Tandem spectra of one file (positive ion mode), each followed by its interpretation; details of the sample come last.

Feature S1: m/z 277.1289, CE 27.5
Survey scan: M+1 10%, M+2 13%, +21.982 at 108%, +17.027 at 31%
mz=262.8593; i=4
mz=237.9508; i=4
mz=217.1073; i=6; assignment=C10H17O5+ loss of C2H4O2
mz=214.2278; i=4
mz=192.1660; i=4
mz=159.1969; i=4
mz=157.0498; i=100; assignment=C7H9O4+
mz=153.1785; i=4
mz=133.0499; i=12; assignment=C5H9O4+
mz=125.1580; i=5
mz=104.1309; i=4
mz=102.9691; i=5
mz=97.0075; i=23
mz=50.9222; i=4
Call: [M+H]+ of C12H20O7, probably Triethyl citrate, CCOC(=O)CC(O)(CC(=O)OCC)C(=O)OCC. This scan alone may not settle the call. (p = 0.88). RT = 1982 s.
Possible structures for C12H20O7 [M+H]+ (probability): 0.88 Triethyl citrate, CCOC(=O)CC(O)(CC(=O)OCC)C(=O)OCC; 0.12 something else

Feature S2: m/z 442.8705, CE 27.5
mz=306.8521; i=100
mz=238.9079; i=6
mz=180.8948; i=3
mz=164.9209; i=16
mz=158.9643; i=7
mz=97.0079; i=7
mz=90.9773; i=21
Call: Reads as inorganic or metal-containing ion. (p = 0.80) The spectrum may be mixed. RT = 1982 s

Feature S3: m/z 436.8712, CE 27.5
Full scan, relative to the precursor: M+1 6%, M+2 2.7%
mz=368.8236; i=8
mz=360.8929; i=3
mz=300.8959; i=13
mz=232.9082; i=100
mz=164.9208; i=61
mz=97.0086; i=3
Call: Reads as inorganic or metal-containing ion. (p = 0.80). RT = 1983 s

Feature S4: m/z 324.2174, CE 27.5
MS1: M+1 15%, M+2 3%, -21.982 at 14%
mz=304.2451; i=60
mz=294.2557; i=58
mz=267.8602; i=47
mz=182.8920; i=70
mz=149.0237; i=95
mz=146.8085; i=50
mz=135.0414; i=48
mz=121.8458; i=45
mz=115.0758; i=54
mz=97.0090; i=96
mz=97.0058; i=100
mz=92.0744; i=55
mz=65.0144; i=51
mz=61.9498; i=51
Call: Composition C18H30NO4+; not identified further. This scan alone may not settle the call. Much of the strong signal is not assigned to this ion. RT = 1984 s

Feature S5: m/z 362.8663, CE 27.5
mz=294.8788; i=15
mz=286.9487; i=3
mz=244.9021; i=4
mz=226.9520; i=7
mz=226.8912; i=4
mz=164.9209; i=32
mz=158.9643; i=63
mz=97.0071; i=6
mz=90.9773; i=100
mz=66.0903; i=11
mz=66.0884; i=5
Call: Reads as inorganic or metal-containing ion. (p = 0.80) The spectrum may be mixed. RT = 1984 s

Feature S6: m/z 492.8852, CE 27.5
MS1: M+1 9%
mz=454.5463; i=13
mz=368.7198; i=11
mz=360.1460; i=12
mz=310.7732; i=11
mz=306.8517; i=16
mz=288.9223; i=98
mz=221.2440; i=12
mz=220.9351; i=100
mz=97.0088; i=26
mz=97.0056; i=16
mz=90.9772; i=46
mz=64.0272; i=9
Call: Reads as inorganic or metal-containing ion. (p = 0.80). RT = 1985 s

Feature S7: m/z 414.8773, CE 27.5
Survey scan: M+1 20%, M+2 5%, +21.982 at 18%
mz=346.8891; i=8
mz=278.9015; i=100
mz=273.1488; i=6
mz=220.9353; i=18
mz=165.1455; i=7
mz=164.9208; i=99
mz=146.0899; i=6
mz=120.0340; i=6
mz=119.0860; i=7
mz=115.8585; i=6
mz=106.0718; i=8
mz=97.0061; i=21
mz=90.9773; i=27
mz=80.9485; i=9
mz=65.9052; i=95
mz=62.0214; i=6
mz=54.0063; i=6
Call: Reads as inorganic or metal-containing ion. (p = 0.80). RT = 1985 s

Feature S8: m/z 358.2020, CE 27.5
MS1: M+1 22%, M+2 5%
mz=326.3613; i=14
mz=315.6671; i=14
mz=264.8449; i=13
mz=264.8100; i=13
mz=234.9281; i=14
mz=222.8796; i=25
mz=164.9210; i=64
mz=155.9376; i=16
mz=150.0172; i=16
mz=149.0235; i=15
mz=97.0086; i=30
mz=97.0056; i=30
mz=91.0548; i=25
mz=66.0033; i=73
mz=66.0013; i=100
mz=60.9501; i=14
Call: Ion formula probably C21H28NO4+. This scan alone may not settle the call. Much of the strong signal is not assigned to this ion. RT = 1987 s

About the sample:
Sample origin: Homo sapiens
Acquired on: Thermo Q Exactive Orbitrap
Sample: time: day 6; extract: ACN phase; treatment: adipogenic differentiation cocktail; method: ACN phase; reversed phase C18; positive mode; strain: TERT-hWA; material: Adipocyte spheroids
Title: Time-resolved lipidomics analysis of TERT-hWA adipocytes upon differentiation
